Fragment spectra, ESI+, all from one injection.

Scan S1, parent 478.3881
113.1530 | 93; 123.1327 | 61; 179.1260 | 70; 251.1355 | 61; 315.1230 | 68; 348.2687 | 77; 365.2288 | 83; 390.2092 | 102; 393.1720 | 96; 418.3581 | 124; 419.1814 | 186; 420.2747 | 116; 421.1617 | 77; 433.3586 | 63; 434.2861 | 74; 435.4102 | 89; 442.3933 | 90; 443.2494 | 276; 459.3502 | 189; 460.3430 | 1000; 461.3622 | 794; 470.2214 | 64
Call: Ion formula probably C29H52NO4+. Much of the strong signal is not assigned to this ion. It comes off at 1542 s.

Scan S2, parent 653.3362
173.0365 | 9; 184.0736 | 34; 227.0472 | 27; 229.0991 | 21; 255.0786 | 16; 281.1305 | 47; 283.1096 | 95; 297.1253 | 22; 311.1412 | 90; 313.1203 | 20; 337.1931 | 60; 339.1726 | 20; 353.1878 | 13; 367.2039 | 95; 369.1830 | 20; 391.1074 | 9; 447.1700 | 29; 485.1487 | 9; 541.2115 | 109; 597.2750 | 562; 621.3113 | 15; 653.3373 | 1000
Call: Neutral losses: C4H8 to 597.2750. Ranked ion formulas (unconfirmed): C34H55O8P2+ (100% of fragment height). It comes off at 732 s.

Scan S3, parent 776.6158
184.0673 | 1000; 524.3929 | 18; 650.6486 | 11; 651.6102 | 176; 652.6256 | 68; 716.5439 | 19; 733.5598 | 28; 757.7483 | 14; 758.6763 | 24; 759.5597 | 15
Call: Ion formula probably C43H87NO8P+. Much of the strong signal is not assigned to this ion. It comes off at 1353 s.

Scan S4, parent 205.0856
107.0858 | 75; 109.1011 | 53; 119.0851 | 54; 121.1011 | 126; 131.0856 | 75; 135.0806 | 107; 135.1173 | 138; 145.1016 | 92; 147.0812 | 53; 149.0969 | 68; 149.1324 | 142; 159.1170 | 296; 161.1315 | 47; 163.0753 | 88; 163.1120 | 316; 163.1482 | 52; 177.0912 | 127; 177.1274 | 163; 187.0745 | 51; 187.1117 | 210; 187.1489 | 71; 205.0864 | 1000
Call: Ion formula probably C12H13O3+. Possibly formed in the source. It comes off at 349 s.

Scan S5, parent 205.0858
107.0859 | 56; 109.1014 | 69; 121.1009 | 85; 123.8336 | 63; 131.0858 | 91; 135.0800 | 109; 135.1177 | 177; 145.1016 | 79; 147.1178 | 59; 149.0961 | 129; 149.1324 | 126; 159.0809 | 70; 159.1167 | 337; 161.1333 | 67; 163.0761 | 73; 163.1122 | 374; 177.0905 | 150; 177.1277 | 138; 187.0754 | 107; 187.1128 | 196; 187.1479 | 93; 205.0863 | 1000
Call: Ion formula probably C12H13O3+. The call may need more than this one scan. It comes off at 1019 s.

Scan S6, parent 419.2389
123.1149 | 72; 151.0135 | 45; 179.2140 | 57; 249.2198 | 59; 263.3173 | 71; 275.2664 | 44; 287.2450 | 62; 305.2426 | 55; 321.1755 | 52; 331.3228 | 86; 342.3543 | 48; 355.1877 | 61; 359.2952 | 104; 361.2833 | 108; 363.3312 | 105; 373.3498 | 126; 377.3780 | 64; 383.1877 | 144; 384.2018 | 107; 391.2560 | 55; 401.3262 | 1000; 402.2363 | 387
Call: Ion formula probably C22H36NaO6+. Much of the strong signal is not assigned to this ion. It comes off at 196 s.

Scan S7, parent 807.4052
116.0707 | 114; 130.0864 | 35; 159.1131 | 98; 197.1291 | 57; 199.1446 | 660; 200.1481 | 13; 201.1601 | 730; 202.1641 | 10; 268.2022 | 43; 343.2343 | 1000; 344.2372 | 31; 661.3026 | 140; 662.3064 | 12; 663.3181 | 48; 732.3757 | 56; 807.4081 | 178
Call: By mass alone: 159.1131 C7H15N2O2+, 116.0707 C5H10NO2+. It comes off at 292 s.

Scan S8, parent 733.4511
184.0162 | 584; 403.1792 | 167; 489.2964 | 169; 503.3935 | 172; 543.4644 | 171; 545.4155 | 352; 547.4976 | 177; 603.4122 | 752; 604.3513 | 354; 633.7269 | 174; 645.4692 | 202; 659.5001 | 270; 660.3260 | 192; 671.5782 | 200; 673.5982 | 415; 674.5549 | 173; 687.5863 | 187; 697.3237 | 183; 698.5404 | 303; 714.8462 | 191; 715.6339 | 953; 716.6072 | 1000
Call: Ion formula probably C41H65O11+. Much of the strong signal is not assigned to this ion. It comes off at 617 s.

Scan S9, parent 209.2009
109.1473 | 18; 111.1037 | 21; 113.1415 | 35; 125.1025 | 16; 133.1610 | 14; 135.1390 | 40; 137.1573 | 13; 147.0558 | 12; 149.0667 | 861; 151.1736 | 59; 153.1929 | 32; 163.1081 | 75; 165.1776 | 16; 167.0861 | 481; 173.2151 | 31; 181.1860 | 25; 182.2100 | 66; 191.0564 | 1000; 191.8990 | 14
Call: Not annotated. It comes off at 514 s.

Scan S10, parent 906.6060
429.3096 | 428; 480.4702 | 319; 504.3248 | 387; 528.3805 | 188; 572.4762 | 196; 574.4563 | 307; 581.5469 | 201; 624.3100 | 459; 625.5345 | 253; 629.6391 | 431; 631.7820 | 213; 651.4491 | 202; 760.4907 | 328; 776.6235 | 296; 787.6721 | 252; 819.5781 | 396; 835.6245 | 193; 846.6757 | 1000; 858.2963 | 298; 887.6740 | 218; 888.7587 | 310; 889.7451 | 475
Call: Ion formula probably C47H89NO13P+. This scan alone may not settle the call. It comes off at 1118 s.

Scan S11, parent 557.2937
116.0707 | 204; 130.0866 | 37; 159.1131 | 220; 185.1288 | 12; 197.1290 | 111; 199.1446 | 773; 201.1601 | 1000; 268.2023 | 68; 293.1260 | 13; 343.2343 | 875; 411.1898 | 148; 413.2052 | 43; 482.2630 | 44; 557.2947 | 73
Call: By mass alone: 159.1131 C7H15N2O2+, 116.0707 C5H10NO2+. Ranked ion formulas (unconfirmed): C27H42N4NaO7+ (100% of fragment height). It comes off at 146 s.

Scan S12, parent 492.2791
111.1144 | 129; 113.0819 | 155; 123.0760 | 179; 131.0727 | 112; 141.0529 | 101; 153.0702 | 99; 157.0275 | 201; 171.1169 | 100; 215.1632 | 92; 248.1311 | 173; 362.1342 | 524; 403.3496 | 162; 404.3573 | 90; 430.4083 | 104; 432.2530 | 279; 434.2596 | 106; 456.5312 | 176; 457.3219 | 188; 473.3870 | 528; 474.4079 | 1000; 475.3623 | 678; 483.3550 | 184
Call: By mass alone: 171.1169 C13H15+, 113.0819 C4H9N4+. It comes off at 684 s.

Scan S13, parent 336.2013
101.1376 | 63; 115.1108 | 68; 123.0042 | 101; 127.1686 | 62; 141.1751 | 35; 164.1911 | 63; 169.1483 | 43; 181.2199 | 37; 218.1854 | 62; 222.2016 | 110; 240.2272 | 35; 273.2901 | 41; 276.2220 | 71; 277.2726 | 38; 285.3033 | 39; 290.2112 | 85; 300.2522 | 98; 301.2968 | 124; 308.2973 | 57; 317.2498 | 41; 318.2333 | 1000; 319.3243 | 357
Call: Ion formula probably C15H30NO7+. This ion alone may not settle the call. Much of the strong signal is not assigned to this ion. It comes off at 453 s.

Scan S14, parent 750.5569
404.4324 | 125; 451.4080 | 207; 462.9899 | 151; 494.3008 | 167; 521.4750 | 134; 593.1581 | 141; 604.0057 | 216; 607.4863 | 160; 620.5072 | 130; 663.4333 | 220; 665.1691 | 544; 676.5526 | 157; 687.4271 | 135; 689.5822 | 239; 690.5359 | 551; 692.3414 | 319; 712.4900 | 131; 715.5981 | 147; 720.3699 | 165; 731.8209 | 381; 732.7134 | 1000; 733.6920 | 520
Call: Neutral losses: C2H4O2 to 690.5359. It comes off at 1849 s.

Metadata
Species: Homo sapiens
Instrument: LTQ Orbitrap Velos
Preparation in this study: Lipids extracted from cell monolayers by chloroform/methanol (MPLEx); lipid phase analysed by LC-MS/MS on an LTQ Orbitrap Velos, positive mode.
This injection: time: 8 h; extract: chloroform/methanol lipid phase (MPLEx); treatment: Ebola virus infection; material: hepatocarcinoma cell line cells; method: lipidomics LC-MS/MS positive mode, LTQ Orbitrap Velos
Title: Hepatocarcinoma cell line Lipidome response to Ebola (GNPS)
Keywords: omics, lipidomics, Ebola
